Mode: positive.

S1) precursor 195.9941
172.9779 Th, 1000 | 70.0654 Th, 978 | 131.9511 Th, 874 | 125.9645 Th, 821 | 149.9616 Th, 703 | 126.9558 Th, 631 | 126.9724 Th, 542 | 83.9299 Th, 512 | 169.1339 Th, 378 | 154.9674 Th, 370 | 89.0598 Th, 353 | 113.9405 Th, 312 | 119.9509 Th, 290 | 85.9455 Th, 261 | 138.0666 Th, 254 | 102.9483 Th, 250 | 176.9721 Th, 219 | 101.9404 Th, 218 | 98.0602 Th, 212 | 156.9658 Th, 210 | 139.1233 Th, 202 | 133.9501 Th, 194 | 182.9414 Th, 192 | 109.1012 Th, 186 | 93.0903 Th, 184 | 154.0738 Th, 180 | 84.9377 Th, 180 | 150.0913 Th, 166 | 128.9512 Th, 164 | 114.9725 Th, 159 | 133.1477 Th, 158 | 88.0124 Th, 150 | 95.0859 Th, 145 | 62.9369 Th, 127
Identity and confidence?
Reads as inorganic or metal-containing ion. Eluted at 86 s.

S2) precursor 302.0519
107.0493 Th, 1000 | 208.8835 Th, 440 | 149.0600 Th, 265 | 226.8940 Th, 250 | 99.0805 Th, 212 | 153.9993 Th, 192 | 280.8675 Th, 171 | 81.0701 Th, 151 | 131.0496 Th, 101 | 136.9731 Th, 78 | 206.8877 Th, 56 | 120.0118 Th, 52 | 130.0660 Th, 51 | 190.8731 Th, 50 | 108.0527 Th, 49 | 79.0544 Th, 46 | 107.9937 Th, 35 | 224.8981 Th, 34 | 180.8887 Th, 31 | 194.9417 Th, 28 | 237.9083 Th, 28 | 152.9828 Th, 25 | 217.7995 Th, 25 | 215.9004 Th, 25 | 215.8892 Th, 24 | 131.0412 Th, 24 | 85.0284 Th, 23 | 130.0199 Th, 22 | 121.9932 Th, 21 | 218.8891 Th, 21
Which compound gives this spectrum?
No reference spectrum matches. No formula scored well. Fragments with one fitting formula: 107.0493 C7H7O+, 99.0805 C6H11O+, 81.0701 C6H9+. Eluted at 143 s.

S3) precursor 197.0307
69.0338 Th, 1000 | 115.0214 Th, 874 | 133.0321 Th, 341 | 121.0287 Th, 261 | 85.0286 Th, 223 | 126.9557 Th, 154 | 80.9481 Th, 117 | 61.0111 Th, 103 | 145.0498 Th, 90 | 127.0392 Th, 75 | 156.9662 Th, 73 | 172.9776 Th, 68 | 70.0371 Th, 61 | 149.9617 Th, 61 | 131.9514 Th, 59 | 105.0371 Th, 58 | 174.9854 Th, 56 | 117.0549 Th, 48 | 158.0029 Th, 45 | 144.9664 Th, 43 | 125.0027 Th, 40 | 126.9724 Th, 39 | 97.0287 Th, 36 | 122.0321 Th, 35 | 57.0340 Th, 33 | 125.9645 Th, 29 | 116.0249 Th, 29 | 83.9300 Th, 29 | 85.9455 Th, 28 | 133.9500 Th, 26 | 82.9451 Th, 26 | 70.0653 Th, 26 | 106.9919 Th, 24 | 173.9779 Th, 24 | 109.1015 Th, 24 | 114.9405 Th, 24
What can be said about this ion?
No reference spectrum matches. Candidate ion formulas, none certain: C6H13O3S2+, score 0.18. Fragments with one fitting formula: 127.0392 C6H7O3+, 85.0286 C4H5O2+. Eluted at 41 s.

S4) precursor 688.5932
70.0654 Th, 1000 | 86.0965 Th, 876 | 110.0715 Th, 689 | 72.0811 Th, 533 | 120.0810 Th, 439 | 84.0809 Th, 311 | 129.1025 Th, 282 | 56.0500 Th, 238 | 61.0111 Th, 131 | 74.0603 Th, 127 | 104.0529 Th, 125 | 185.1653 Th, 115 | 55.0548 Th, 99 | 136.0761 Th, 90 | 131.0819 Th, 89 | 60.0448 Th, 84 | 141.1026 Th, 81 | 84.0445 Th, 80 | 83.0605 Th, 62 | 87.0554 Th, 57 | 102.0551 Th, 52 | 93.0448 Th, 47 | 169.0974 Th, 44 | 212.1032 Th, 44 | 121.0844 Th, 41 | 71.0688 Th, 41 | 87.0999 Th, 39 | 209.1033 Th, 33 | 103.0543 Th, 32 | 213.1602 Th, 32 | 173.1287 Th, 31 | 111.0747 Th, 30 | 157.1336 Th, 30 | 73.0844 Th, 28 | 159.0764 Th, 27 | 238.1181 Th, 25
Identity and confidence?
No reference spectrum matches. No formula scored well. Fragments with one fitting formula: 141.1026 C7H13N2O+, 136.0761 C8H10NO+, 131.0819 C5H11N2O2+, 129.1025 C6H13N2O+, 120.0810 C8H10N+, 110.0715 C5H8N3+, 102.0551 C4H8NO2+, 87.0554 C3H7N2O+, 86.0965 C5H12N+, 84.0809 C5H10N+, 84.0445 C4H6NO+, 83.0605 C4H7N2+, 74.0603 C3H8NO+, 72.0811 C4H10N+, 70.0654 C4H8N+, 60.0448 C2H6NO+, 56.0500 C3H6N+, 55.0548 C4H7+. Possible markers: 120.0810 (phenylalanine immonium), 110.0715 (histidine immonium), 86.0965 (leucine or isoleucine immonium). Eluted at 230 s.

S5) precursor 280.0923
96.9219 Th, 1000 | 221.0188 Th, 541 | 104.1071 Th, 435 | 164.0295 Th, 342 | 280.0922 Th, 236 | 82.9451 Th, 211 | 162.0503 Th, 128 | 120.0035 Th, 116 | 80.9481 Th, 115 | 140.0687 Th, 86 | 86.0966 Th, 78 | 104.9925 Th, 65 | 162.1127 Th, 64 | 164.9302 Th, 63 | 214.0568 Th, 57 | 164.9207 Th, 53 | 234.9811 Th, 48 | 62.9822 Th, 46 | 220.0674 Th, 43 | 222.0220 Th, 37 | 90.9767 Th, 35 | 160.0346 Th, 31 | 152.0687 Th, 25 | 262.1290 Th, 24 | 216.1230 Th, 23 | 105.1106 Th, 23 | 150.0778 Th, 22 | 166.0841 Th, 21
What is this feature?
The ion is C8H20NNaO6P+. Eluted at 14 s.

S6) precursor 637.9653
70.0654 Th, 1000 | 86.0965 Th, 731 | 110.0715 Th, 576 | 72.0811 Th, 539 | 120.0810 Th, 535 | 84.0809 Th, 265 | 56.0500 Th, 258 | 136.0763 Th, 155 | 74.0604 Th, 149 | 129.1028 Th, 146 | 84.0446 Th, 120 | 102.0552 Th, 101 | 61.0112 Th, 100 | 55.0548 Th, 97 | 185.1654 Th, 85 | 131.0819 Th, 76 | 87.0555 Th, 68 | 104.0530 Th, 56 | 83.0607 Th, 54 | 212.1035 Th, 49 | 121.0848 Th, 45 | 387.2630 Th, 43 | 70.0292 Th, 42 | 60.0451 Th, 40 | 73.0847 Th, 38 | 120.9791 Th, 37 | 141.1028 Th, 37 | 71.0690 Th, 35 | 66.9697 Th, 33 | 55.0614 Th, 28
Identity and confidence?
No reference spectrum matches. No formula scored well. Fragments with one fitting formula: 136.0763 C8H10NO+, 131.0819 C5H11N2O2+, 129.1028 C6H13N2O+, 120.0810 C8H10N+, 110.0715 C5H8N3+, 102.0552 C4H8NO2+, 87.0555 C3H7N2O+, 86.0965 C5H12N+, 84.0809 C5H10N+, 84.0446 C4H6NO+, 83.0607 C4H7N2+, 74.0604 C3H8NO+, 72.0811 C4H10N+, 70.0654 C4H8N+, 56.0500 C3H6N+. Possible markers: 136.0763 (tyrosine immonium), 120.0810 (phenylalanine immonium), 110.0715 (histidine immonium). Eluted at 229 s.

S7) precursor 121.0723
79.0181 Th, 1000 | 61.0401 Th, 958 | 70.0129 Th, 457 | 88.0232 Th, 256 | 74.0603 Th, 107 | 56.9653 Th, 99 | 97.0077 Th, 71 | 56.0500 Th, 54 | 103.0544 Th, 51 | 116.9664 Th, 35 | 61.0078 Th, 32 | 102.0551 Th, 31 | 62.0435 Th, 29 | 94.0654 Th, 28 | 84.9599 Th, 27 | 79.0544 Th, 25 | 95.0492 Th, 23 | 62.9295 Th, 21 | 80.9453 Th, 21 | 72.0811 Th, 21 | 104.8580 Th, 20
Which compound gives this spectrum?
Tentative composition C2H9N4O2+. This spectrum alone may not be enough to confirm it. Much of the strong signal is not assigned to this ion. Eluted at 49 s.

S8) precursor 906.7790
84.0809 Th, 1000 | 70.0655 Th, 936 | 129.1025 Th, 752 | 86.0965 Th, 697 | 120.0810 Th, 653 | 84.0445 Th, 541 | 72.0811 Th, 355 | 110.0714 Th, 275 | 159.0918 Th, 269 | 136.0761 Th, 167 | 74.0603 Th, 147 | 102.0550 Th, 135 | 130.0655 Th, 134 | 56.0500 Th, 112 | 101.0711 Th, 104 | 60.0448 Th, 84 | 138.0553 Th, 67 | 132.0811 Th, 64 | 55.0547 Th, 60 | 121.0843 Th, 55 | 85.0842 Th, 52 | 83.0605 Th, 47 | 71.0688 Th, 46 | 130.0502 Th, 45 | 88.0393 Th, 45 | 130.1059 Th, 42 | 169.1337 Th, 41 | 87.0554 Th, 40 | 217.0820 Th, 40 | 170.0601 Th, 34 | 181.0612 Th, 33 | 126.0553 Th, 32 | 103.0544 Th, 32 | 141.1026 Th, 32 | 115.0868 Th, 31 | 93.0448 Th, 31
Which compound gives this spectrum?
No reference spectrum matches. No formula scored well. Fragments with one fitting formula: 159.0918 C10H11N2+, 138.0553 C7H8NO2+, 136.0761 C8H10NO+, 132.0811 C9H10N+, 130.0655 C9H8N+, 129.1025 C6H13N2O+, 120.0810 C8H10N+, 110.0714 C5H8N3+, 102.0550 C4H8NO2+, 101.0711 C4H9N2O+, 86.0965 C5H12N+, 84.0809 C5H10N+, 84.0445 C4H6NO+, 74.0603 C3H8NO+, 72.0811 C4H10N+, 70.0655 C4H8N+, 60.0448 C2H6NO+, 56.0500 C3H6N+, 55.0547 C4H7+. Possible markers: 159.0918 (tryptophan immonium), 136.0761 (tyrosine immonium), 120.0810 (phenylalanine immonium). Eluted at 257 s.

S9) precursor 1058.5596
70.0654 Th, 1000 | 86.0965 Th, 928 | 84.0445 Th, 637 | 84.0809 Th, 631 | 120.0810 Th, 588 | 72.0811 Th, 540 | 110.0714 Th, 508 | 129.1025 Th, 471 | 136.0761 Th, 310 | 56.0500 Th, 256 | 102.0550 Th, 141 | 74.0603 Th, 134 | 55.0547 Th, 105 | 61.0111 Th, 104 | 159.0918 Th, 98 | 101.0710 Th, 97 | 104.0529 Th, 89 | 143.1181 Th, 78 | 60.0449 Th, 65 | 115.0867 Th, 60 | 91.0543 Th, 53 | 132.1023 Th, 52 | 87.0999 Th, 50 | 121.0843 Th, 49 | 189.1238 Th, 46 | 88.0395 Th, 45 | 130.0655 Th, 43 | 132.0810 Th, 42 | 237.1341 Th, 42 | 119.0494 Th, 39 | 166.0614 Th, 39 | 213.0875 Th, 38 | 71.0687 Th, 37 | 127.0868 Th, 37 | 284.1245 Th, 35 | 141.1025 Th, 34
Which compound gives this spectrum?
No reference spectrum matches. No formula scored well. Fragments with one fitting formula: 159.0918 C10H11N2+, 143.1181 C7H15N2O+, 136.0761 C8H10NO+, 132.1023 C6H14NO2+, 129.1025 C6H13N2O+, 120.0810 C8H10N+, 115.0867 C5H11N2O+, 110.0714 C5H8N3+, 102.0550 C4H8NO2+, 101.0710 C4H9N2O+, 91.0543 C7H7+, 86.0965 C5H12N+, 84.0809 C5H10N+, 84.0445 C4H6NO+, 74.0603 C3H8NO+, 72.0811 C4H10N+, 70.0654 C4H8N+, 60.0449 C2H6NO+, 56.0500 C3H6N+, 55.0547 C4H7+. Possible markers: 136.0761 (tyrosine immonium), 120.0810 (phenylalanine immonium), 110.0714 (histidine immonium). Eluted at 233 s.

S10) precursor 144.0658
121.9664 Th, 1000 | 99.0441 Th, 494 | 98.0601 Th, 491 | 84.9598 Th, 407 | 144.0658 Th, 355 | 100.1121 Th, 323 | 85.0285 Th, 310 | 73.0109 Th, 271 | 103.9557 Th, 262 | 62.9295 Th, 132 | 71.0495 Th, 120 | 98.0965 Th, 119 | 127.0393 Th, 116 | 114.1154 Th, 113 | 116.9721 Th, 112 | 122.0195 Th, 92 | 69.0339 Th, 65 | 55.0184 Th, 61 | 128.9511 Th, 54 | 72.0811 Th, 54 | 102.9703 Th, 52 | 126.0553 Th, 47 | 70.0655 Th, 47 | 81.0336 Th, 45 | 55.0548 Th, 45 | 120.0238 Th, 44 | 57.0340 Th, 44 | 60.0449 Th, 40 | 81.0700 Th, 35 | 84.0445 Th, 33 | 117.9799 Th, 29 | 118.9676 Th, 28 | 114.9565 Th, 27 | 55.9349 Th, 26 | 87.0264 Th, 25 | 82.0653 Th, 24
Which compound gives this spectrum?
The ion is C6H10NO3+. Much of the strong signal is not assigned to this ion. Eluted at 27 s.

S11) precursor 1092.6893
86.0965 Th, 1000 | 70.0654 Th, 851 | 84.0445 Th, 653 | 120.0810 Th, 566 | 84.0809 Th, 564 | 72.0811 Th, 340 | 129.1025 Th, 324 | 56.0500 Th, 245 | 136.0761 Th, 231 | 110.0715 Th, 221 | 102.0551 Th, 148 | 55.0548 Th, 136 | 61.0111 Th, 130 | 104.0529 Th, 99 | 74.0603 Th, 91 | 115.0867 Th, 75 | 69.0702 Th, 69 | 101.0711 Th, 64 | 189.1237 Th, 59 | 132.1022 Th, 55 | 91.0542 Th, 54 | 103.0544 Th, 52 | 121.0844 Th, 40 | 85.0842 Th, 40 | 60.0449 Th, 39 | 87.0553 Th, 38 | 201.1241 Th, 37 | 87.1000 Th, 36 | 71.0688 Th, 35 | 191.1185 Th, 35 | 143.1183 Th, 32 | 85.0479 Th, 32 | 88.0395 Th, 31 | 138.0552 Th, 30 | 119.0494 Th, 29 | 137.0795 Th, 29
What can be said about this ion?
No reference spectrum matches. No formula scored well. Fragments with one fitting formula: 136.0761 C8H10NO+, 132.1022 C6H14NO2+, 129.1025 C6H13N2O+, 120.0810 C8H10N+, 115.0867 C5H11N2O+, 110.0715 C5H8N3+, 103.0544 C8H7+, 102.0551 C4H8NO2+, 101.0711 C4H9N2O+, 91.0542 C7H7+, 86.0965 C5H12N+, 84.0809 C5H10N+, 84.0445 C4H6NO+, 74.0603 C3H8NO+, 72.0811 C4H10N+, 70.0654 C4H8N+, 69.0702 C5H9+, 56.0500 C3H6N+, 55.0548 C4H7+. Possible markers: 136.0761 (tyrosine immonium), 120.0810 (phenylalanine immonium), 110.0715 (histidine immonium). Eluted at 232 s.

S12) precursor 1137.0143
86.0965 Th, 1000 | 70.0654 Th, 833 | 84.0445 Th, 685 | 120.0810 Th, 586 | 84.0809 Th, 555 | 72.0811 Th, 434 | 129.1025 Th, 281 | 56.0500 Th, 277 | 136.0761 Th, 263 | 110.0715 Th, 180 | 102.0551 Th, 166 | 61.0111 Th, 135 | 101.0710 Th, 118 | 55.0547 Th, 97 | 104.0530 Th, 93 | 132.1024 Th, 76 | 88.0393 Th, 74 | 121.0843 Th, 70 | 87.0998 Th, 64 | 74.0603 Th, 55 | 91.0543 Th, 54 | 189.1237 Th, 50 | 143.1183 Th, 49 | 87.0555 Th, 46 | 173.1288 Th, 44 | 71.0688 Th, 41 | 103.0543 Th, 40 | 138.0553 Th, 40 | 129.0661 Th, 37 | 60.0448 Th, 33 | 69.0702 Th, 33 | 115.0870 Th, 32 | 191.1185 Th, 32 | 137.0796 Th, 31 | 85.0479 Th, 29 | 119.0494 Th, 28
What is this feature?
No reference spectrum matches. No formula scored well. Fragments with one fitting formula: 136.0761 C8H10NO+, 132.1024 C6H14NO2+, 129.1025 C6H13N2O+, 120.0810 C8H10N+, 110.0715 C5H8N3+, 102.0551 C4H8NO2+, 101.0710 C4H9N2O+, 91.0543 C7H7+, 88.0393 C3H6NO2+, 86.0965 C5H12N+, 84.0809 C5H10N+, 84.0445 C4H6NO+, 74.0603 C3H8NO+, 72.0811 C4H10N+, 70.0654 C4H8N+, 56.0500 C3H6N+, 55.0547 C4H7+. Possible markers: 136.0761 (tyrosine immonium), 120.0810 (phenylalanine immonium), 110.0715 (histidine immonium). Eluted at 226 s.

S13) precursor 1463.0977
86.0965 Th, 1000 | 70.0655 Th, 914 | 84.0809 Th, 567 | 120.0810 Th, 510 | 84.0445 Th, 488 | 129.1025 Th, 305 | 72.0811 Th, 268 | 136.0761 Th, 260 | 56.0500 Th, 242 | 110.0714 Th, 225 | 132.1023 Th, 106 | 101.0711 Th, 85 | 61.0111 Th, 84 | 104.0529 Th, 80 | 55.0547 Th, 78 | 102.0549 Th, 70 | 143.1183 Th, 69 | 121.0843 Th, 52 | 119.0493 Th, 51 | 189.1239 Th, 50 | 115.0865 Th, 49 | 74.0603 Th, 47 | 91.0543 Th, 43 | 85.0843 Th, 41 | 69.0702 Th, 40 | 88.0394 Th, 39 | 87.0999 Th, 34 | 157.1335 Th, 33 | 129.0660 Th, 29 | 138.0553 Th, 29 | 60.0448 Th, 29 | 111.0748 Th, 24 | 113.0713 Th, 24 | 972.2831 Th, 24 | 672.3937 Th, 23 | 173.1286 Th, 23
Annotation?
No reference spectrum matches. No formula scored well. Fragments with one fitting formula: 143.1183 C7H15N2O+, 136.0761 C8H10NO+, 132.1023 C6H14NO2+, 129.1025 C6H13N2O+, 120.0810 C8H10N+, 110.0714 C5H8N3+, 102.0549 C4H8NO2+, 101.0711 C4H9N2O+, 86.0965 C5H12N+, 84.0809 C5H10N+, 84.0445 C4H6NO+, 72.0811 C4H10N+, 70.0655 C4H8N+, 56.0500 C3H6N+, 55.0547 C4H7+. Possible markers: 136.0761 (tyrosine immonium), 120.0810 (phenylalanine immonium), 110.0714 (histidine immonium). Eluted at 223 s.

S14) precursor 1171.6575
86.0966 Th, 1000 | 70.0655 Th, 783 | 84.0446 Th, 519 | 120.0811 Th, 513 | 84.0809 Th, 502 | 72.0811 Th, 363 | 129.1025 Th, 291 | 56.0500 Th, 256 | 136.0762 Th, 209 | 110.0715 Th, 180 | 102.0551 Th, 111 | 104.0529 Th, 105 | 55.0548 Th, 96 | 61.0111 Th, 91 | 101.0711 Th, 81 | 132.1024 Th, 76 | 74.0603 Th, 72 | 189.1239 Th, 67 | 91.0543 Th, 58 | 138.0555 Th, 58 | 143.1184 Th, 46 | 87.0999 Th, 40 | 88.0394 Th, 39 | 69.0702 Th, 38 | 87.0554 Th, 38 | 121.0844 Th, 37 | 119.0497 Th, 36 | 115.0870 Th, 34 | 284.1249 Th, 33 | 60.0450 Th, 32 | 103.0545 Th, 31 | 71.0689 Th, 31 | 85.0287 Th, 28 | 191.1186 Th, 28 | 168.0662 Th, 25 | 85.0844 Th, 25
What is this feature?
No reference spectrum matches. No formula scored well. Fragments with one fitting formula: 138.0555 C7H8NO2+, 136.0762 C8H10NO+, 132.1024 C6H14NO2+, 129.1025 C6H13N2O+, 120.0811 C8H10N+, 110.0715 C5H8N3+, 102.0551 C4H8NO2+, 101.0711 C4H9N2O+, 91.0543 C7H7+, 86.0966 C5H12N+, 84.0809 C5H10N+, 84.0446 C4H6NO+, 74.0603 C3H8NO+, 72.0811 C4H10N+, 70.0655 C4H8N+, 56.0500 C3H6N+, 55.0548 C4H7+. Possible markers: 136.0762 (tyrosine immonium), 120.0811 (phenylalanine immonium), 110.0715 (histidine immonium). Eluted at 247 s.

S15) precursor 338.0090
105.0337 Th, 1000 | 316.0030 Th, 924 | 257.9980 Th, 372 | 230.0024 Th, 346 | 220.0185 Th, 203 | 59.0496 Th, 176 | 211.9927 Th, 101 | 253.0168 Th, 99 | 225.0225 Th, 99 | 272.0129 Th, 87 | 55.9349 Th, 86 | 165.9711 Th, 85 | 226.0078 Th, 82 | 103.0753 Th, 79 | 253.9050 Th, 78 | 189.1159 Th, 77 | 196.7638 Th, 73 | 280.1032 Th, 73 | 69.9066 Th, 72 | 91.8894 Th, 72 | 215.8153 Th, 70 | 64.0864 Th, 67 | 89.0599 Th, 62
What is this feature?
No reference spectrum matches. No formula scored well. Fragments with one fitting formula: 103.0753 C5H11O2+, 89.0599 C4H9O2+, 59.0496 C3H7O+. Eluted at 172 s.

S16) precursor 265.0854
150.0585 Th, 1000 (C5H12NO2S+) | 149.0187 Th, 956 (C3H5N2O5+) | 104.0529 Th, 944 (C4H10NS+) | 171.0765 Th, 933 (C7H11N2O3+ (loss of C2H6O2S)) | 70.0291 Th, 728 (C3H4NO+) | 80.9480 Th, 566 | 133.0321 Th, 547 (C5H9O2S+) | 130.0502 Th, 472 (C5H8NO3+) | 219.0798 Th, 375 (C8H15N2O3S+ (loss of CH2O2)) | 88.0394 Th, 338 (C3H6NO2+) | 265.0850 Th, 329 (C9H17N2O5S+ (precursor)) | 120.0810 Th, 306 (C8H10N+) | 56.0500 Th, 274 (C3H6N+) | 74.0239 Th, 223 (C2H4NO2+) | 158.9965 Th, 218 | 98.9754 Th, 215 (H3O4S+) | 154.0499 Th, 197 (C7H8NO3+) | 82.9450 Th, 168 | 162.0219 Th, 131 (C5H8NO3S+) | 144.9806 Th, 117 | 62.9822 Th, 101 | 217.0819 Th, 90 (C8H13N2O5+ (loss of CH4S)) | 116.9859 Th, 88 | 69.0339 Th, 84 (C4H5O+) | 102.0551 Th, 81 (C4H8NO2+) | 119.0162 Th, 80 (C4H7O2S+) | 248.0589 Th, 78 (C9H14NO5S+ (loss of NH3)) | 90.9766 Th, 69 | 61.0111 Th, 68 (C2H5S+) | 171.1652 Th, 65 | 147.8977 Th, 62 | 125.0709 Th, 62 (C6H9N2O+) | 216.8398 Th, 60 | 172.0803 Th, 59 | 136.0762 Th, 57 (C8H10NO+) | 69.9538 Th, 52
Annotation?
[M+H]+ of C9H16N2O5S; best candidate, uncertain: CSCCC(NC(=O)CC(N)C(=O)O)C(=O)O. Eluted at 26 s.
Structure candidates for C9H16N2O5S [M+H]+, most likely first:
  CSCCC(NC(=O)CC(N)C(=O)O)C(=O)O 0.70
  Asp-Met, CSCCC(NC(=O)C(N)CC(=O)O)C(=O)O 0.12
  not listed 0.18

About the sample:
Sample origin: Homo sapiens
Instrument: Q Exactive
Study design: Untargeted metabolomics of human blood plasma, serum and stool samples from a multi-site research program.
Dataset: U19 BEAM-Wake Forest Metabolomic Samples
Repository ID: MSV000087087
